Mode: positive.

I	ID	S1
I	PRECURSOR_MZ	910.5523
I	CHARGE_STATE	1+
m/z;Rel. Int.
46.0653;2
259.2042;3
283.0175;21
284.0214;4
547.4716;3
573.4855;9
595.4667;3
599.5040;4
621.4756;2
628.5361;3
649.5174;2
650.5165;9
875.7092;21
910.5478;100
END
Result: Low-mass fragments fit 46.0653 C2H8N+.

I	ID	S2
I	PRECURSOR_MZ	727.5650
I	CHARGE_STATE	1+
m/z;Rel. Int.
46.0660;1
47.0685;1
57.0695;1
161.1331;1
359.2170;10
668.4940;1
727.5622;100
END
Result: Low-mass fragments fit 57.0695 C4H9+, 46.0660 C2H8N+.

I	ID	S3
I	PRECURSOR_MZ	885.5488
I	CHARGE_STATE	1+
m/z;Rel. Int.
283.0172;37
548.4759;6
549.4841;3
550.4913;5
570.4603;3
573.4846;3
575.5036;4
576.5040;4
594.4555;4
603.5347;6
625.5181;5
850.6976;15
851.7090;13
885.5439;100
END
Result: C45H83NaO13P+; most likely C45H83O13P as [M+Na]+. No structure assigned.
Assigned peaks: 885.5439 = C45H83NaO13P+ precursor; 283.0172 = C6H13NaO9P+

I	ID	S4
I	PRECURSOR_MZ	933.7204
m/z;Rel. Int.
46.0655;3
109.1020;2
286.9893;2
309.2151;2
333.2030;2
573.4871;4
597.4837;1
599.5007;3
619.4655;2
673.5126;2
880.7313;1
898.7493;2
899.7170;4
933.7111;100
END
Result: Low-mass fragments fit 109.1020 C8H13+, 46.0655 C2H8N+.

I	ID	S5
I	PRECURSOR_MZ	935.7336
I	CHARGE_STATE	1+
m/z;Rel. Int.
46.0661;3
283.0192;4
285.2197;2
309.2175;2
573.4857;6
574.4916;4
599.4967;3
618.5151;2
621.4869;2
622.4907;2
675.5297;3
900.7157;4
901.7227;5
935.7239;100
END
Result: Low-mass fragments fit 46.0661 C2H8N+.

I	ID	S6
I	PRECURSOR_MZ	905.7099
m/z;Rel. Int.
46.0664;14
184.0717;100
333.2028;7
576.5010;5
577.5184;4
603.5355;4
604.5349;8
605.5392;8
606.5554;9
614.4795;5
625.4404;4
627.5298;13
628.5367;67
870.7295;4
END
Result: Tentative composition C53H98N2O7P+.
Assigned peaks: 184.0717 = C5H15NO4P+

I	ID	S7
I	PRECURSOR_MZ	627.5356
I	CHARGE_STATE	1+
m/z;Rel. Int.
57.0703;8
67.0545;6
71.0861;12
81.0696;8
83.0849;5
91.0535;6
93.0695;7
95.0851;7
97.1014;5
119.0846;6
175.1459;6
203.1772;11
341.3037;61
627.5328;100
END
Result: Low-mass fragments fit 97.1014 C7H13+, 95.0851 C7H11+, 93.0695 C7H9+, 83.0849 C6H11+, 81.0696 C6H9+, 71.0861 C5H11+, 67.0545 C5H7+, 57.0703 C4H9+.

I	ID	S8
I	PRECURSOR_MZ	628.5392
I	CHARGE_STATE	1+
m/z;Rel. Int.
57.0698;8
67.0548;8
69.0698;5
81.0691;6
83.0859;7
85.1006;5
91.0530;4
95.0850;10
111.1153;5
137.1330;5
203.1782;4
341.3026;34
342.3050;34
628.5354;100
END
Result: Low-mass fragments fit 137.1330 C10H17+, 111.1153 C8H15+, 95.0850 C7H11+, 85.1006 C6H13+, 83.0859 C6H11+, 69.0698 C5H9+, 67.0548 C5H7+, 57.0698 C4H9+.

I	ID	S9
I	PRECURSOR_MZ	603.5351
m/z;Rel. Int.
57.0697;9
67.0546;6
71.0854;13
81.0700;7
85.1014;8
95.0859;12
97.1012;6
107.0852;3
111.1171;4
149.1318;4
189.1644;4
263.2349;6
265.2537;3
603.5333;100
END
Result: C39H71O4+; most likely C39H72O5 as [M+H-H2O]+. No structure assigned.
Assigned peaks: 603.5333 = C39H71O4+ precursor; 265.2537 = C18H33O+; 263.2349 = C18H31O+; 189.1644 = C14H21+; 149.1318 = C11H17+; 111.1171 = C8H15+; 107.0852 = C8H11+; 97.1012 = C7H13+; 95.0859 = C7H11+; 85.1014 = C6H13+; 81.0700 = C6H9+; 71.0854 = C5H11+; 67.0546 = C5H7+; 57.0697 = C4H9+

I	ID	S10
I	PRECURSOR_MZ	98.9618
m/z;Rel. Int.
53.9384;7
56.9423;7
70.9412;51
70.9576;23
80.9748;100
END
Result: Likely inorganic or metal-containing ion.

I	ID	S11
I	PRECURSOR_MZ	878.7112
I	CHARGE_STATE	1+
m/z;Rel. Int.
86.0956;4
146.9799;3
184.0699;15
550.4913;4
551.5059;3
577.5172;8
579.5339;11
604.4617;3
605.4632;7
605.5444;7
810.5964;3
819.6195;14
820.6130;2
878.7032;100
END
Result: Low-mass fragments fit 86.0956 C5H12N+.

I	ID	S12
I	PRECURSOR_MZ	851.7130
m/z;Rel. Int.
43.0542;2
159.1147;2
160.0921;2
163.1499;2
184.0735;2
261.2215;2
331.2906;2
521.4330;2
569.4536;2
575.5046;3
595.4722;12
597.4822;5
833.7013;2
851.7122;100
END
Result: Tentative composition C55H95O6+.
Assigned peaks: 851.7122 = C55H95O6+ precursor; 833.7013 = C55H93O5+ (loss of H2O); 597.4822 = C39H65O4+; 595.4722 = C39H63O4+; 575.5046 = C37H67O4+; 569.4536 = C37H61O4+; 521.4330 = C36H57O2+; 261.2215 = C18H29O+; 184.0735 = C9H12O4+•; 43.0542 = C3H7+

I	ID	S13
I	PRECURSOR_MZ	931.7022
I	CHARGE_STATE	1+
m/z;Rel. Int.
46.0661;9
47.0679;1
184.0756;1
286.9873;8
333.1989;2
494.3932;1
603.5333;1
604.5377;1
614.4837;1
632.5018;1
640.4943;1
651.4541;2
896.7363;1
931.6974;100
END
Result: Tentative composition C57H96NaO8+. Another ion of the same compound would help confirm this.

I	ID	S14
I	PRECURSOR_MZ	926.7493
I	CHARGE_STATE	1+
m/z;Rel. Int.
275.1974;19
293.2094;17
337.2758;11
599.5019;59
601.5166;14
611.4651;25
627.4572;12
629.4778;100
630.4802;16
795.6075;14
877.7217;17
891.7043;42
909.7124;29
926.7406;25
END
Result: Tentative composition C57H100NO8+.
Assigned peaks: 926.7406 = C57H100NO8+ precursor; 909.7124 = C57H97O8+ (loss of NH3); 891.7043 = C57H95O7+ (loss of H2O + NH3); 795.6075 = C50H83O7+; 629.4778 = C39H65O6+; 627.4572 = C39H63O6+; 611.4651 = C39H63O5+; 601.5166 = C39H69O4+; 599.5019 = C39H67O4+; 337.2758 = C24H35N+•; 293.2094 = C18H29O3+

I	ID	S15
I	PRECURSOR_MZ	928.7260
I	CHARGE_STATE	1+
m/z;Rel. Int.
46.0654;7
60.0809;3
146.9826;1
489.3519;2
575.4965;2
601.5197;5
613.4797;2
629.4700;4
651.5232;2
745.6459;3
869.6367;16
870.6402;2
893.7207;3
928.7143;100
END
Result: Low-mass fragments fit 60.0809 C3H10N+, 46.0654 C2H8N+.

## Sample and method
Sample origin: Homo sapiens
MS platform: 6545 Q-TOF LC/MS
Study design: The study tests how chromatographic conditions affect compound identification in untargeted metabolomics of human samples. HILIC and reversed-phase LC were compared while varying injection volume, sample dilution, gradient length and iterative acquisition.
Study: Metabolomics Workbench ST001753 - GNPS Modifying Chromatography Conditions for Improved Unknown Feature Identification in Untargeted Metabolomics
